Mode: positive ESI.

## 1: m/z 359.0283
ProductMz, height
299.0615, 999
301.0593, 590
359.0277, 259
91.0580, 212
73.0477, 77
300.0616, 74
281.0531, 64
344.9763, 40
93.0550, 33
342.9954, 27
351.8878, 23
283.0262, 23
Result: Reads as siloxane background ion. Estimated probability 0.95. The spectrum may be mixed. RT = 2.0 min

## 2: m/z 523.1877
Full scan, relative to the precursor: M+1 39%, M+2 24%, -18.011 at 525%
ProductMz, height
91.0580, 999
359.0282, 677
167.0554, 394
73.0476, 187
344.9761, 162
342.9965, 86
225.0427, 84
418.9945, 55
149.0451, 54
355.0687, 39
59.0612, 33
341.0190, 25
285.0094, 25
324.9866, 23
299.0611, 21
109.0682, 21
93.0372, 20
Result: Reads as siloxane background ion. Estimated probability 0.95. RT = 2.0 min

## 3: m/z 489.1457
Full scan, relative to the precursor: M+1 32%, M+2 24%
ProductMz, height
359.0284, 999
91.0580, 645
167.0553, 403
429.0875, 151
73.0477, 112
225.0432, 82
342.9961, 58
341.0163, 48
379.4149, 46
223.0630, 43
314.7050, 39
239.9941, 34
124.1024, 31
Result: Reads as siloxane background ion. Estimated probability 0.95. RT = 2.0 min

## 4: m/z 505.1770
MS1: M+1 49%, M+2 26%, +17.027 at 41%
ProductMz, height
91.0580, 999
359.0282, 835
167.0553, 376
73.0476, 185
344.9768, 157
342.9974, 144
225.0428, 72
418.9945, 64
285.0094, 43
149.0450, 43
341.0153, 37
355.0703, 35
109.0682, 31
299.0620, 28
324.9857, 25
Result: Reads as siloxane background ion. Estimated probability 0.95. RT = 2.0 min

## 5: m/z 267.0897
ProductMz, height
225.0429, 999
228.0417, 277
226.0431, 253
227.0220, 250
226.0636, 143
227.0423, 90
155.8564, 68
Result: Reads as siloxane background ion. Estimated probability 0.95. The spectrum may be mixed. RT = 2.0 min

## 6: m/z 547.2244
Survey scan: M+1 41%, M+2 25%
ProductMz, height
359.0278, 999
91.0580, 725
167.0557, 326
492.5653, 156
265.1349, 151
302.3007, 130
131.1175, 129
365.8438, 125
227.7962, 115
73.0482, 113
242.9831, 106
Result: Reads as siloxane background ion. Estimated probability 0.95. RT = 2.0 min

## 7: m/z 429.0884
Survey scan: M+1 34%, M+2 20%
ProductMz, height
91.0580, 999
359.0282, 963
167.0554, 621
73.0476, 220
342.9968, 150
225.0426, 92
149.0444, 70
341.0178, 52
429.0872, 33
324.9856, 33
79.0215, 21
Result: Reads as siloxane background ion. Estimated probability 0.95. RT = 2.0 min

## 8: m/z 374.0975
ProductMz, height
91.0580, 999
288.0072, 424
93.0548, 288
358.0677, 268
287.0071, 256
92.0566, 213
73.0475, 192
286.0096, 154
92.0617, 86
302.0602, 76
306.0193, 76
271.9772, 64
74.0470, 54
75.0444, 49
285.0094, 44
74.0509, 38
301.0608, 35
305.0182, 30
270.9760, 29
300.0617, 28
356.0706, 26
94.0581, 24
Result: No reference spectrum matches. Ranked ion formulas (unconfirmed): C15H18F2N3O4S+, score 0.72. Top candidate: [M+H]+ of C15H17F2N3O4S. Assuming C15H18F2N3O4S+: assigned ions: 358.0677 C14H14F2N3O4S+, 302.0602 C11H13FN3O4S+, 286.0096 C10H6F2N3O3S+, 93.0548 C3H9O3+, 91.0580 C4H11S+, 75.0444 C3H7O2+. RT = 2.0 min

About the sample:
Source: Homo sapiens
MS platform: Thermo Scientific Q Exactive Orbitrap
Run details: clinical group: secondary progressive multiple sclerosis; treatment: intracerebroventricular transplantation of allogeneic neural stem cells; method: lipidomics positive mode; material: cerebrospinal fluid; time: 12 months after transplantation; time group: FU12
Dataset: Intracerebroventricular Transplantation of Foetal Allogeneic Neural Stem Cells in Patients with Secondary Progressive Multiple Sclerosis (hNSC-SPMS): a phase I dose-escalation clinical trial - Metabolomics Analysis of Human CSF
